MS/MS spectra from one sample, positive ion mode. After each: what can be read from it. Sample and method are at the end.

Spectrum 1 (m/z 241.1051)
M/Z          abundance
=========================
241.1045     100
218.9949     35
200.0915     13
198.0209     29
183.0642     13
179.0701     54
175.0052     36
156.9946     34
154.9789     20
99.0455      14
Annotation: No confident formula. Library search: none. It comes off at 0.9 min.

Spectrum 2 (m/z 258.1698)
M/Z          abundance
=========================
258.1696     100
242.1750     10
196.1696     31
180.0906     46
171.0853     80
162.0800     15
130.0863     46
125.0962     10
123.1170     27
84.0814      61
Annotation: Tentative composition C13H24NO4+. It comes off at 0.9 min.
Peak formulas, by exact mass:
  m/z 84.0814 C5H10N+
  m/z 123.1170 C9H15+
  m/z 125.0962 C8H13O+
  m/z 130.0863 C6H12NO2+
  m/z 196.1696 C12H22NO+ (CH2O3 lost)
  m/z 258.1696 precursor

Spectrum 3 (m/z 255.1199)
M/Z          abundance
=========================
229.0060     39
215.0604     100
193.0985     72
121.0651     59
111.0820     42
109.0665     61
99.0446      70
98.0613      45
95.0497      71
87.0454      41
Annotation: Small ions: 99.0446 C5H7O2+. No confident formula. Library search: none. It comes off at 0.9 min.

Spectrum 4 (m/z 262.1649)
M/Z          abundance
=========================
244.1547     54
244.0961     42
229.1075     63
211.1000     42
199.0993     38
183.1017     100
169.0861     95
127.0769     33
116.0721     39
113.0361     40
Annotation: Tentative composition C12H24NO5+. Some main peaks are unassigned, so the spectrum may be mixed. It comes off at 0.9 min.

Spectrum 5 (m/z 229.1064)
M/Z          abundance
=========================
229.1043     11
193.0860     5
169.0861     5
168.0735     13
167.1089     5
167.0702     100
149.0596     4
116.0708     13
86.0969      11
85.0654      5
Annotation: Small ions: 86.0969 C5H12N+. No confident formula. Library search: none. It comes off at 0.8 min.

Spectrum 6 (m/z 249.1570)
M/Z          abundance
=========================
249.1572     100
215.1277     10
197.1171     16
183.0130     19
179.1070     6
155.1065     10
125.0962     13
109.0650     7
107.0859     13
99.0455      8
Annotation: Ion formula C12H22N2NaO2+; adduct and structure open. This scan alone may not settle the call. It comes off at 0.9 min.
Chance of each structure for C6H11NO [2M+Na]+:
  N-Formylpiperidine, O=CN1CCCCC1 0.09
  3-(2-methylpropyl)aziridin-2-one, CC(C)CC1NC1=O 0.03
  something else 0.88
Peak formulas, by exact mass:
  m/z 107.0859 C8H11+
  m/z 109.0650 C7H9O+
  m/z 125.0962 C8H13O+
  m/z 155.1065 C9H15O2+ (C3H7N2Na lost)
  m/z 179.1070 C11H15O2+ (CH7N2Na lost)
  m/z 249.1572 precursor

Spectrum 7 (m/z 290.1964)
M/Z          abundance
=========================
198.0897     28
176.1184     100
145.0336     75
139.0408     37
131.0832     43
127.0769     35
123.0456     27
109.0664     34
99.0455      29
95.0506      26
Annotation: Tentative composition C14H28NO5+. The call may need more than this one scan. It comes off at 0.8 min.

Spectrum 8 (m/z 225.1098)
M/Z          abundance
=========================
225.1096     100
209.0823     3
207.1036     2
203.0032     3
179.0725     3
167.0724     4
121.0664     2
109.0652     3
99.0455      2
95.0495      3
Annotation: Tentative composition C10H18NaO4+. This scan alone may not settle the call. It comes off at 0.9 min.

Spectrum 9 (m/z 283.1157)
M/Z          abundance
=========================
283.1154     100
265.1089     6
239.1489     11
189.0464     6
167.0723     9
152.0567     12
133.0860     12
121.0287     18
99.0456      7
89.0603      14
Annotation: Small ions: 89.0603 C4H9O2+. Often a marker: 89.0603 (polyethylene glycol unit); isomers are possible. No confident formula. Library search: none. It comes off at 0.9 min.

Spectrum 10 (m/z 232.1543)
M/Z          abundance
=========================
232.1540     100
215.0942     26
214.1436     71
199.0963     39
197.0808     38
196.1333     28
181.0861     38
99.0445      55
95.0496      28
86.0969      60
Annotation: Ion formula C11H22NO4+; adduct and structure open. It comes off at 0.9 min.

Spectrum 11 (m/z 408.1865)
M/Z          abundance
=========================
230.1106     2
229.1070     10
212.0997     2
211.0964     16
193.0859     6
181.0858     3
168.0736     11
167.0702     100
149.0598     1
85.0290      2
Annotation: Tentatively COc1cc(CC(O)CO)cc(OC)c1OC1OC(CO)C(O)C(O)C1O or a related isomer (C17H26O10, [M+NH4]+). It comes off at 0.9 min.
Chance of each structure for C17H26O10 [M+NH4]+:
  COc1cc(CC(O)CO)cc(OC)c1OC1OC(CO)C(O)C(O)C1O 0.53
  Todatriol glucoside, COc1cc(CC(O)COC2OC(CO)C(O)C(O)C2O)cc(O)c1OC 0.10
  COc1cc(CC(O)COC2OC(CO)C(O)C(O)C2O)cc(OC)c1O 0.06
  something else 0.31
Peak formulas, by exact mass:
  m/z 167.0702 C9H11O3+
  m/z 193.0859 C11H13O3+
  m/z 211.0964 C11H15O4+
  m/z 229.1070 C11H17O5+

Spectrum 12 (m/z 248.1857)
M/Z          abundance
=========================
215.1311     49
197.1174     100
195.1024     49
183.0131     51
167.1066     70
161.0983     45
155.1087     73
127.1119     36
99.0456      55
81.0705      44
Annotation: C12H26NO4+; most likely C12H22O4 as [M+NH4]+. No structure assigned. Some main peaks are unassigned, so the spectrum may be mixed. It comes off at 0.9 min.

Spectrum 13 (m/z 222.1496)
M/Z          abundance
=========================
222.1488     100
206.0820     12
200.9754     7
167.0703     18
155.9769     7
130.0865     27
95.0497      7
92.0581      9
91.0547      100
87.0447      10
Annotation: Tentative composition C13H20NO2+. This scan alone may not settle the call. It comes off at 0.9 min.
Peak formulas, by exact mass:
  m/z 87.0447 C4H7O2+
  m/z 91.0547 C7H7+
  m/z 95.0497 C6H7O+
  m/z 130.0865 C6H12NO2+ (C7H8 lost)
  m/z 222.1488 precursor

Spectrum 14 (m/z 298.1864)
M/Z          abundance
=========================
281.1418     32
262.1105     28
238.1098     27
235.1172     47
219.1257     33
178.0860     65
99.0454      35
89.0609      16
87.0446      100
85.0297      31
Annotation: Ion formula C12H28NO7+; adduct and structure open. This scan alone may not settle the call. It comes off at 0.9 min.

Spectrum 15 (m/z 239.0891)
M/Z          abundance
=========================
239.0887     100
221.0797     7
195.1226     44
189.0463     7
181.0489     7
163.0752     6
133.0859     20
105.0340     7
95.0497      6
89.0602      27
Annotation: C10H16NaO5+; most likely C10H16O5 as [M+Na]+. No structure assigned. This scan alone may not settle the call. It comes off at 0.8 min.
Peak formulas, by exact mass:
  m/z 89.0602 C4H9O2+
  m/z 95.0497 C6H7O+
  m/z 105.0340 C7H5O+
  m/z 163.0752 C10H11O2+ (H5NaO3 lost)
  m/z 221.0797 C10H14NaO4+ (H2O lost)
  m/z 239.0887 precursor

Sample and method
Listed for the study as a whole: Homo sapiens, environmental samples
MS platform: Orbitrap (Q-Exactive)
Preparation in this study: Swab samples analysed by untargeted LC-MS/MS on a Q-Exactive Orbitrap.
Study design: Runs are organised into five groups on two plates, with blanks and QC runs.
Material: swab
